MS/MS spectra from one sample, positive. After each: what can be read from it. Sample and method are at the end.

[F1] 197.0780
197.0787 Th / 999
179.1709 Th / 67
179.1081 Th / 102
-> Ion formula probably C8H14NaO4+. This scan alone may not settle the call. It comes off at 2.7 min.

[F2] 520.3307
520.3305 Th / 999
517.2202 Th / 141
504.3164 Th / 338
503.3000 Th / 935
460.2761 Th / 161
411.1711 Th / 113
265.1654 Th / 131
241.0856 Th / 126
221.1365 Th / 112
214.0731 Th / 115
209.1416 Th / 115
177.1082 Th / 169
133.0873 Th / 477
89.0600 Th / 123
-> Ion formula probably C22H50NO12+. It comes off at 2.7 min.

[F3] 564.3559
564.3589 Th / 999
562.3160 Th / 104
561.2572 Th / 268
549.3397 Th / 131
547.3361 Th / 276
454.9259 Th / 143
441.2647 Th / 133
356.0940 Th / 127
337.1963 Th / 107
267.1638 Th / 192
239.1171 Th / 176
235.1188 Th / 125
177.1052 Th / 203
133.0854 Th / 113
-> Ion formula probably C24H54NO13+. This scan alone may not settle the call. It comes off at 2.7 min.

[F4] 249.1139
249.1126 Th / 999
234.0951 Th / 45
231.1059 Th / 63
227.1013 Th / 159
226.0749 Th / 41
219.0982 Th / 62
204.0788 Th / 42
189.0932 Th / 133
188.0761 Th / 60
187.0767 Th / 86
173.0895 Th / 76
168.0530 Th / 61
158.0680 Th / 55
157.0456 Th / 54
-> Ion formula probably C14H17O4+. This scan alone may not settle the call. It comes off at 2.7 min.

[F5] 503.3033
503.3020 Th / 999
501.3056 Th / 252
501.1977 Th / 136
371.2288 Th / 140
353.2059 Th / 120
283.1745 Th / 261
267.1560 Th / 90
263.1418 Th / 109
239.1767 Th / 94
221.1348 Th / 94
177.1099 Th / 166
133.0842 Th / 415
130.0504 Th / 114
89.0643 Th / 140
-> The ion is C22H47O12+. This scan alone may not settle the call. It comes off at 2.7 min.

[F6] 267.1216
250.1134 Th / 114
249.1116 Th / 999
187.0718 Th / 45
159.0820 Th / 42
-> Likely formula C14H18O5 ([M+H]+, ion C14H19O5+). This scan alone may not settle the call. (p = 0.74). It comes off at 2.7 min.
Peak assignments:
  249.1116 C14H17O4+

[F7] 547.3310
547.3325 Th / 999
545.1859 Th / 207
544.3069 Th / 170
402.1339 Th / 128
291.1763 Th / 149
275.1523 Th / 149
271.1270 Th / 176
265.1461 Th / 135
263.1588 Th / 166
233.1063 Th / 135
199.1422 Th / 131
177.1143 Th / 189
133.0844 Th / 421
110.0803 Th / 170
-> Ion formula probably C24H51O13+. This scan alone may not settle the call. It comes off at 2.8 min.

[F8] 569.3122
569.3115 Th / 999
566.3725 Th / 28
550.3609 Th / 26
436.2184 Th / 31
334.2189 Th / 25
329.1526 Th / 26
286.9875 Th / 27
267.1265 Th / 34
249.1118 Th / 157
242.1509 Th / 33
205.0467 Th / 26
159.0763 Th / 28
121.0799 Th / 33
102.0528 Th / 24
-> Ion formula probably C24H50NaO13+. This ion alone may not settle the call. It comes off at 2.8 min.

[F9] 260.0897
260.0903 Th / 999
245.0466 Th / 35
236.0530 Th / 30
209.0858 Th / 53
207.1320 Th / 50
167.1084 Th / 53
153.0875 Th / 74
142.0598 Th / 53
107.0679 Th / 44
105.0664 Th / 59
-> Ion formula probably C12H15NNaO4+. This scan alone may not settle the call. It comes off at 2.8 min.

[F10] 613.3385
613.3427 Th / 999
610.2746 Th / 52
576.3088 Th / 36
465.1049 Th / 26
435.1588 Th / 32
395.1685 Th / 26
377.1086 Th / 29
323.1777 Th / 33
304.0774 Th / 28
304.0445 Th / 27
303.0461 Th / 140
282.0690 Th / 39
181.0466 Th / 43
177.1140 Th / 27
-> Ion formula probably C26H54NaO14+. This ion alone may not settle the call. It comes off at 2.8 min.

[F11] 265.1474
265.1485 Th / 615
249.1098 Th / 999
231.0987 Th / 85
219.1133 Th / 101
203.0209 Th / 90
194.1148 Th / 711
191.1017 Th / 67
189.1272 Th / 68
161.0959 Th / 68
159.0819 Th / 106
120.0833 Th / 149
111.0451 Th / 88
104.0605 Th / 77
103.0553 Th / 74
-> Low-mass fragments fit 103.0553 C8H7+. It comes off at 2.8 min.

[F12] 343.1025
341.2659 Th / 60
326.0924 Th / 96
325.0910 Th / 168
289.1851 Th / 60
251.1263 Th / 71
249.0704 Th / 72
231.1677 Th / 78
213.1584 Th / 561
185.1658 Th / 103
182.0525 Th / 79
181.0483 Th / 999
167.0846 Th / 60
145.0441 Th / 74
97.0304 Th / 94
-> Ion formula probably C15H19O9+. (p = 0.60). It comes off at 2.9 min.
Peak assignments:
  325.0910 C15H17O8+
  181.0483 C9H9O4+
  167.0846 C13H11+

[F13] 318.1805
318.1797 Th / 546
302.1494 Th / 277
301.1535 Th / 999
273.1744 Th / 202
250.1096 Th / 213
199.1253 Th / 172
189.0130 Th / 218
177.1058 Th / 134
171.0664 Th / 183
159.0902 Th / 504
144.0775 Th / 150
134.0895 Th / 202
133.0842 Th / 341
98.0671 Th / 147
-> Likely formula C17H23N3O3 ([M+H]+, ion C17H24N3O3+). (p = 0.78). It comes off at 2.9 min.
Peak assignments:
  318.1797 precursor
  302.1494 C16H20N3O3+
  301.1535 C17H21N2O3+
  159.0902 C10H11N2+
Possible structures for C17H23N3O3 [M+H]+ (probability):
  CC(C)CC(NC(=O)C(N)Cc1c[nH]c2ccccc12)C(=O)O (10%)
  tryptophylisoleucine, CCC(C)C(NC(=O)C(N)Cc1c[nH]c2ccccc12)C(=O)O (8%)
  not listed (82%)

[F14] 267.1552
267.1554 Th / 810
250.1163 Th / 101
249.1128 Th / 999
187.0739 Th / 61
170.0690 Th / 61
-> The ion is C13H24NaO4+. Much of the strong signal is not assigned to this ion. It comes off at 2.9 min.

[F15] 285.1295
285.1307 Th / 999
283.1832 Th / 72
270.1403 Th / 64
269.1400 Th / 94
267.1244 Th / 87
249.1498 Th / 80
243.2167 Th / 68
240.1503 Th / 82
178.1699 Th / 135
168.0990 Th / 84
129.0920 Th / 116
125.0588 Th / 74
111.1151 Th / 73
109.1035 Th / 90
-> The ion is C12H22NaO6+. This ion alone may not settle the call. It comes off at 2.9 min.

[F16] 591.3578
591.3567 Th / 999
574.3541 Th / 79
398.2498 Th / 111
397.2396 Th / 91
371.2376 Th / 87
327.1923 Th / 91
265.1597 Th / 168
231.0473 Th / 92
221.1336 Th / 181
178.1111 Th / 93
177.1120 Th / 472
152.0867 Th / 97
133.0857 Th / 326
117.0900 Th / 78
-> Likely HO-PEG13-OH, OCCOCCOCCOCCOCCOCCOCCOCCOCCOCCOCCOCCOCCO (C26H54O14, [M+H]+). Likely class: Organooxygen compounds. (p = 0.83). It comes off at 2.9 min.
Peak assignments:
  591.3567 precursor
  397.2396 C18H37O9+
  265.1597 C19H21O+
  221.1336 C17H17+
  177.1120 C8H17O4+
  133.0857 C6H13O3+
  117.0900 C6H13O2+
Possible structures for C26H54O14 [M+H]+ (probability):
  HO-PEG13-OH, OCCOCCOCCOCCOCCOCCOCCOCCOCCOCCOCCOCCOCCO (83%)
  not listed (17%)

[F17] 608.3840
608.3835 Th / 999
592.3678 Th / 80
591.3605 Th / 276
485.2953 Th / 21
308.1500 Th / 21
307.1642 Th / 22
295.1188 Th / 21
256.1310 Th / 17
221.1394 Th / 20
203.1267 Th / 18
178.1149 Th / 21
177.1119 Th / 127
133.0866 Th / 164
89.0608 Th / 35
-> Likely HO-PEG13-OH, OCCOCCOCCOCCOCCOCCOCCOCCOCCOCCOCCOCCOCCO (C26H54O14, [M+NH4]+). (p = 0.75). It comes off at 2.9 min.
Peak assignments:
  608.3835 precursor
  591.3605 C26H55O14+
  308.1500 C16H22NO5+
  256.1310 C16H18NO2+
  221.1394 C10H21O5+
  203.1267 C10H19O4+
  177.1119 C8H17O4+
  133.0866 C6H13O3+
  89.0608 C4H9O2+
Possible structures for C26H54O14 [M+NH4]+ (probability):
  HO-PEG13-OH, OCCOCCOCCOCCOCCOCCOCCOCCOCCOCCOCCOCCOCCO (75%)
  not listed (25%)

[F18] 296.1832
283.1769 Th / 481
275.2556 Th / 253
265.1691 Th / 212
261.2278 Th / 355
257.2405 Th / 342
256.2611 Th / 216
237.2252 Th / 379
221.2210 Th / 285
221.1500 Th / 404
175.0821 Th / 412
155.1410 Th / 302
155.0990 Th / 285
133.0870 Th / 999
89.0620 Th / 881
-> Ion formula probably C16H26NO4+. This scan alone may not settle the call. Much of the strong signal is not assigned to this ion. It comes off at 3.0 min.

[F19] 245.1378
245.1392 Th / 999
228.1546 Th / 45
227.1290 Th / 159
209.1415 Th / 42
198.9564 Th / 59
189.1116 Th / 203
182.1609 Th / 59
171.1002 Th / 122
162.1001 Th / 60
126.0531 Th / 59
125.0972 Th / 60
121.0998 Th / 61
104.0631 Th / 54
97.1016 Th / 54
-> Ion formula probably C12H21O5+. (p = 0.73). It comes off at 3.0 min.
Peak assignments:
  245.1392 precursor
  227.1290 C12H19O4+
  189.1116 C9H17O4+
  171.1002 C9H15O3+
  121.0998 C9H13+
  97.1016 C7H13+

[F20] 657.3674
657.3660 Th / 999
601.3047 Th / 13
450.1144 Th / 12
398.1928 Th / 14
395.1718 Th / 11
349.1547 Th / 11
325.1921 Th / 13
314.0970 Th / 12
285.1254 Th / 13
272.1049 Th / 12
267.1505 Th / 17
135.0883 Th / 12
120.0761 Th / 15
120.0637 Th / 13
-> Ion formula probably C28H58NaO15+. This ion alone may not settle the call. It comes off at 3.0 min.

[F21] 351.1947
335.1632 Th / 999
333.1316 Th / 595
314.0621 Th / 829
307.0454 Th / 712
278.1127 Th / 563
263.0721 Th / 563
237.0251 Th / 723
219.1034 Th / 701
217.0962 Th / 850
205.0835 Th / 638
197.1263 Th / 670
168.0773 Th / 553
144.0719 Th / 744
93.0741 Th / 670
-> Ion formula probably C23H27O3+. Much of the strong signal is not assigned to this ion. It comes off at 3.0 min.

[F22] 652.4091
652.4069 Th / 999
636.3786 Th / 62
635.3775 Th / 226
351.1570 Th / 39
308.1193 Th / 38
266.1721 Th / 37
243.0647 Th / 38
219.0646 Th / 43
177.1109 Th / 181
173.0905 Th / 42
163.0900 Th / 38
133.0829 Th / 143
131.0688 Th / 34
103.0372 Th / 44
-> The ion is C28H62NO15+. This scan alone may not settle the call. It comes off at 3.0 min.

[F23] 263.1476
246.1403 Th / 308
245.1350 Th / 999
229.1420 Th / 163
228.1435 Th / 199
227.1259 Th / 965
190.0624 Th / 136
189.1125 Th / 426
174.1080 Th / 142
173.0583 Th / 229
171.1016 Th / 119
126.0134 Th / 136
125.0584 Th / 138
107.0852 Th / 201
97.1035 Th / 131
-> The ion is C12H23O6+. This scan alone may not settle the call. It comes off at 3.0 min.

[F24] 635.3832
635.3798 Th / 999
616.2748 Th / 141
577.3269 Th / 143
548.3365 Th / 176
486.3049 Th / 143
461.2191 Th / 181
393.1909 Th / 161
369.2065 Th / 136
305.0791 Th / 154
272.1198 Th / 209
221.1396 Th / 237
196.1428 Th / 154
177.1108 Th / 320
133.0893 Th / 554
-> Ion formula probably C28H59O15+. This scan alone may not settle the call. It comes off at 3.0 min.

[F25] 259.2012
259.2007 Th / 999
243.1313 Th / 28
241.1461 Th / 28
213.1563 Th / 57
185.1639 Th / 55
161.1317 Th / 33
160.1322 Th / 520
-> Likely formula C13H26N2O3 ([M+H]+, ion C13H27N2O3+). Likely class: Carboxylic acids and derivatives. This scan alone may not settle the call. (p = 0.92). It comes off at 3.0 min.
Peak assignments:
  259.2007 precursor
  185.1639 C10H21N2O+
  161.1317 C12H17+
  160.1322 C8H18NO2+

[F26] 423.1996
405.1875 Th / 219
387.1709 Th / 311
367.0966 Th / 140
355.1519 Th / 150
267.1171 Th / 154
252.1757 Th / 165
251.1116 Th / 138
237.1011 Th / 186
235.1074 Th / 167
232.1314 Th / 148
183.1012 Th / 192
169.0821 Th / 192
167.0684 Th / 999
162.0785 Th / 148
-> Ion formula probably C22H31O8+. This scan alone may not settle the call. It comes off at 3.0 min.

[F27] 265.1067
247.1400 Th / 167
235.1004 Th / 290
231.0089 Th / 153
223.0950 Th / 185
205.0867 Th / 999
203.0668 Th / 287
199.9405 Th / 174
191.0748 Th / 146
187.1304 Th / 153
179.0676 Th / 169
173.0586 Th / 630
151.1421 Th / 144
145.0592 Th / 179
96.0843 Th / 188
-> Likely formula C14H16O5 ([M+H]+, ion C14H17O5+). It comes off at 3.1 min.

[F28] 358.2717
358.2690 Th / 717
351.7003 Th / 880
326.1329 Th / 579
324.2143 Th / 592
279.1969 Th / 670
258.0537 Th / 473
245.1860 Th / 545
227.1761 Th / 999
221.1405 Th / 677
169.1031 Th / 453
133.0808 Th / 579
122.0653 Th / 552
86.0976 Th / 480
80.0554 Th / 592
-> Ion formula probably C18H36N3O4+. This scan alone may not settle the call. Much of the strong signal is not assigned to this ion. It comes off at 3.1 min.

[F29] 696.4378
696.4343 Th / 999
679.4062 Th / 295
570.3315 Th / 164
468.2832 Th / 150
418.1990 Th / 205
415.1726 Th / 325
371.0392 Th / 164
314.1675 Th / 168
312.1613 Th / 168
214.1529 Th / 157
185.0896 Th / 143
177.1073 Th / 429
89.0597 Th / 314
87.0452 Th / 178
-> Ion formula probably C30H66NO16+. This scan alone may not settle the call. It comes off at 3.1 min.

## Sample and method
Source: Homo sapiens
Mass spectrometer: maXis
Preparation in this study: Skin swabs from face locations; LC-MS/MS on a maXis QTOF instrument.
Run details: material: facial skin swab; treatment: Colgate facial cleanser; time: day 14, 4 hours after use
Data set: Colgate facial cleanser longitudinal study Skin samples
Tags: Facial cleanser, skin, temporal
MassIVE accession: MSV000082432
